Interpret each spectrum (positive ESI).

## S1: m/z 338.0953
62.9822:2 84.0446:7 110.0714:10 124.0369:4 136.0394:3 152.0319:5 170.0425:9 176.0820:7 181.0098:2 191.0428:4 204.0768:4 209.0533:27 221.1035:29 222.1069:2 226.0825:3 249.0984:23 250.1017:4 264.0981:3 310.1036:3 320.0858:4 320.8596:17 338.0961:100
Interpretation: Neutral losses: H2O to 320.0858, C5H7NO3 to 209.0533. Candidate ion formulas, none certain: C14H16N3O7+ 0.11. Eluted at 2.2 min.

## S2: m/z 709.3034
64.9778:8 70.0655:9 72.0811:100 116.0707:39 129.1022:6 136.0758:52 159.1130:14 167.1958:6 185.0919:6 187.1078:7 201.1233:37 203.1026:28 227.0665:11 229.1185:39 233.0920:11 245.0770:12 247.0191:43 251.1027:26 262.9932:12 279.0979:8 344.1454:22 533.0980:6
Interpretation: By mass alone: 116.0707 C5H10NO2+, 72.0811 C4H10N+, 70.0655 C4H8N+. Eluted at 5.6 min.

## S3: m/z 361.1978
60.0561:10 70.0655:17[C4H8N+] 100.0506:6[C3H6N3O+] 112.0870:5[C5H10N3+] 115.0866:3[C5H11N2O+] 116.0706:6[C5H10NO2+] 132.0808:4[C9H10N+] 157.1085:5[C6H13N4O+] 158.0925:9[C6H12N3O2+] 159.0918:24[C10H11N2+] 170.0601:4[C11H8NO+] 170.0925:3[C7H12N3O2+] 175.1190:62[C6H15N4O2+] 176.1224:4 198.0874:6[C8H12N3O3+] 229.1086:5[C12H13N4O+] 247.0191:3 299.1505:10[C16H19N4O2+ loss of CH6N2O] 326.1614:3[C17H20N5O2+ loss of H2O + NH3] 327.1453:7 344.1720:11[C17H22N5O3+ loss of NH3] 361.1985:100[C17H25N6O3+ (precursor)]
Interpretation: [M+H]+ of C17H24N6O3; a weak lead is tryptophylarginine, NC(N)=NCCCC(NC(=O)C(N)Cc1c[nH]c2ccccc12)C(=O)O or something close to it. Class: Carboxylic acids and derivatives. Eluted at 3.8 min.
Structure candidates for C17H24N6O3 [M+H]+, most likely first: N=C(N)NCCCC(N)C(=O)NC(Cc1c[nH]c2ccccc12)C(=O)O (23%); tryptophylarginine, NC(N)=NCCCC(NC(=O)C(N)Cc1c[nH]c2ccccc12)C(=O)O (16%); NC(N)=NCCCC(N)C(=O)OC(=O)C(N)Cc1c[nH]c2ccccc12 (9%); other (52%)

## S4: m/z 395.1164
104.0529:8 110.0714:7[C5H8N3+] 129.1023:6[C6H13N2O+] 152.0319:10 164.9206:5 164.9302:4 170.0425:11 172.1154:6 176.0818:6[C9H10N3O+] 180.8945:5 217.1370:8 220.0694:13 221.1035:19 248.0643:39 249.0484:22 249.0984:28 266.0749:70[C9H13N3NaO5+] 267.0783:6 354.0615:7 377.1074:4[C14H18N4NaO7+ loss of H2O] 378.0910:4[C14H17N3NaO8+ loss of NH3] 395.1177:100[C14H20N4NaO8+ (precursor)]
Interpretation: Ion C14H20N4NaO8+, likely [M+Na]+ of C14H20N4O8; structure open. This ion alone may not settle the call. Eluted at 2.2 min.

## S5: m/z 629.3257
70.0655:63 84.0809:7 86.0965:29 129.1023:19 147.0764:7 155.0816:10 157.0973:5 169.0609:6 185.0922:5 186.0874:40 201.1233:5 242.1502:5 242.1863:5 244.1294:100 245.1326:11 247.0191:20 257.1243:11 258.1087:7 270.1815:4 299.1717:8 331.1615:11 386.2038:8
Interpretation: By mass alone: 86.0965 C5H12N+, 84.0809 C5H10N+, 70.0655 C4H8N+. Eluted at 5.3 min.

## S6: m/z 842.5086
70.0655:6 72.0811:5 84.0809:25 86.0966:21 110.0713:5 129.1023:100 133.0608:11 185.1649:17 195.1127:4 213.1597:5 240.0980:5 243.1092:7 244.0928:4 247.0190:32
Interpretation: By mass alone: 86.0966 C5H12N+, 84.0809 C5H10N+, 70.0655 C4H8N+. Eluted at 5.6 min.

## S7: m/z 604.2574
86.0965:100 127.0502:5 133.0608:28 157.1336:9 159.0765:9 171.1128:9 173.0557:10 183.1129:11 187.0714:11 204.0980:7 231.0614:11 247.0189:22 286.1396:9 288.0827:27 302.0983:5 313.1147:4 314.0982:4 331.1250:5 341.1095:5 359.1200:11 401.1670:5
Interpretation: By mass alone: 86.0965 C5H12N+. Candidate ion formulas, none certain: C22H42N3O16+ 0.09. Eluted at 3.1 min.

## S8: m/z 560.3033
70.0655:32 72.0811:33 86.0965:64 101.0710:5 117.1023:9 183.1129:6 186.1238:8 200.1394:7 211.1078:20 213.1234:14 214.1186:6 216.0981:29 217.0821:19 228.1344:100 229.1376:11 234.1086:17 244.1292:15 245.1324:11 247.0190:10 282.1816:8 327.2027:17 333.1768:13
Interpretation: By mass alone: 117.1023 C5H13N2O+, 101.0710 C4H9N2O+, 86.0965 C5H12N+, 72.0811 C4H10N+, 70.0655 C4H8N+. Eluted at 5.1 min.

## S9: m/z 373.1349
84.0445:44[C4H6NO+] 89.0598:9[C4H9O2+] 102.0550:25[C4H8NO2+] 116.0707:7[C5H10NO2+] 124.9522:7 130.0500:12[C5H8NO3+] 136.0619:100[C4H10NO4+] 137.0652:7 148.0605:40[C5H10NO4+] 166.9630:13 178.9628:6 181.0608:17[C8H9N2O3+] 209.0558:19[C9H9N2O4+] 226.0824:14[C9H12N3O4+] 238.9842:6 247.0191:13 264.0981:13[C12H14N3O4+] 310.1036:25[C13H16N3O6+ loss of CH5NO2] 311.1070:5 314.1963:5 338.0986:18[C14H16N3O7+ loss of H2O + NH3] 356.1089:5[C14H18N3O8+ loss of NH3]
Interpretation: Ion C14H21N4O8+, likely [M+H]+ of C14H20N4O8; structure open. Eluted at 2.2 min.
Structure candidates for C14H20N4O8 [M+H]+, most likely first: NC(=O)CC(NC(=O)C1CCC(=O)N1)C(=O)NC(CCC(=O)O)C(=O)O (in silico) (16%); other (84%)

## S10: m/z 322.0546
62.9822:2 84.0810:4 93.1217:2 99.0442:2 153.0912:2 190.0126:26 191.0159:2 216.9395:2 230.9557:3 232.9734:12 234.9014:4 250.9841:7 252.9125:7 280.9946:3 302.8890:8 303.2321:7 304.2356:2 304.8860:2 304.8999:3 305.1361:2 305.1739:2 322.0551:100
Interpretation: Neutral losses: C5H8O4 to 190.0126. By mass alone: 84.0810 C5H10N+. Eluted at 2.4 min.

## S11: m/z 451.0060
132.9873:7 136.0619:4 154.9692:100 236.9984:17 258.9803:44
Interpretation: Reads as inorganic or metal-containing ion. Eluted at 2.2 min.

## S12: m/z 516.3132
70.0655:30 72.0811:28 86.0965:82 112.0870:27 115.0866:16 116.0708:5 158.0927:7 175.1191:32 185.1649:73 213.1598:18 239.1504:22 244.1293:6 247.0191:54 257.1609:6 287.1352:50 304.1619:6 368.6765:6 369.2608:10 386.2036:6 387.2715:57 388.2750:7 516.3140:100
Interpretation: Neutral losses: C5H7NO3 to 387.2715. By mass alone: 116.0708 C5H10NO2+, 115.0866 C5H11N2O+, 86.0965 C5H12N+, 72.0811 C4H10N+, 70.0655 C4H8N+. Eluted at 3.3 min.

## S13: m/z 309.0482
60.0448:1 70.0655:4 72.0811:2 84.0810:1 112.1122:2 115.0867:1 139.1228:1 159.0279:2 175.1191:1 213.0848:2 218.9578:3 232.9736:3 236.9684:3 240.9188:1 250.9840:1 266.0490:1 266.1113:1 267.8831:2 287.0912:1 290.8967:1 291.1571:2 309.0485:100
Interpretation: By mass alone: 115.0867 C5H11N2O+, 84.0810 C5H10N+, 72.0811 C4H10N+, 70.0655 C4H8N+, 60.0448 C2H6NO+. Eluted at 2.5 min.

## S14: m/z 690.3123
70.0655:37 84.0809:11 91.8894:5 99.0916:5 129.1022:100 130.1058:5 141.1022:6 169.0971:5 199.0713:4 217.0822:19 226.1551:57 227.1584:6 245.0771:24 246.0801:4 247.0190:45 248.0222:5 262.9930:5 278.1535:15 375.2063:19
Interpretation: By mass alone: 84.0809 C5H10N+, 70.0655 C4H8N+. Eluted at 5.2 min.

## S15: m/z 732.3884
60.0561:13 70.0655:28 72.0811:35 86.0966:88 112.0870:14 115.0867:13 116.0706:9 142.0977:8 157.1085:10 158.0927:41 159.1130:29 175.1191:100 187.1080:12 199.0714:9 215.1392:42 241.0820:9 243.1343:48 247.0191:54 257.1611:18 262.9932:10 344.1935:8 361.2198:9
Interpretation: By mass alone: 116.0706 C5H10NO2+, 115.0867 C5H11N2O+, 86.0966 C5H12N+, 72.0811 C4H10N+, 70.0655 C4H8N+. Eluted at 4.7 min.

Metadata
Source: Viperidae (Kaznakovi's viper)
Acquired on: Q Exactive
Sample: treatment: native buffer without zinc; material: venom
Project: Testing native proteomics and metal binding on venom
Tags: Kaznakovi's viper, venom
Accession: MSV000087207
